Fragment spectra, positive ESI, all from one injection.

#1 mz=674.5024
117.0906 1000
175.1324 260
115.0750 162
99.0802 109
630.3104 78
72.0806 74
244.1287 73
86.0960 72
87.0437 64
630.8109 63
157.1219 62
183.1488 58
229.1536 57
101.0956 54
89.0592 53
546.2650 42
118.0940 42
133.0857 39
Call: [M+NH4]+ of C33H68O12; probably PPG (11), CC(O)COC(C)COC(C)COC(C)COC(C)COC(C)COC(C)COC(C)COC(C)COC(C)COC(C)CO or a near isomer. Likely class: Organooxygen compounds. tR 685 s.
Annotated peaks: 87.0437 = C4H7O2+ | 89.0592 = C4H9O2+ | 99.0802 = C6H11O+ | 101.0956 = C6H13O+ | 115.0750 = C6H11O2+ | 117.0906 = C6H13O2+ | 157.1219 = C9H17O2+ | 175.1324 = C9H19O3+
Chance of each structure for C33H68O12 [M+NH4]+: PPG (11), CC(O)COC(C)COC(C)COC(C)COC(C)COC(C)COC(C)COC(C)COC(C)COC(C)COC(C)CO, p=0.33 | other, p=0.67

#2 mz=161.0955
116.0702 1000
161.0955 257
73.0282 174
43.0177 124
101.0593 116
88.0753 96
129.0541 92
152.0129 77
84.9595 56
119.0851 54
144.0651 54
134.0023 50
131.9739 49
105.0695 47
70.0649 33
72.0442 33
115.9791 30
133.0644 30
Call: Ion formula C11H13O+; adduct and structure open. This ion alone may not settle the call. Some main peaks are unassigned, so the spectrum may be mixed. tR 685 s.

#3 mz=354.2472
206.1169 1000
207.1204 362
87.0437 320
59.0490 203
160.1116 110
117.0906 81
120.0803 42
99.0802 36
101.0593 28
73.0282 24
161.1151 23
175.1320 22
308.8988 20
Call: Best ion formula, uncertain: C16H36NO7+. This ion alone may not settle the call. tR 685 s.

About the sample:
Organism: Archangium primigenium
MS platform: Orbitrap Fusion
Method: Orbitrap Fusion
Data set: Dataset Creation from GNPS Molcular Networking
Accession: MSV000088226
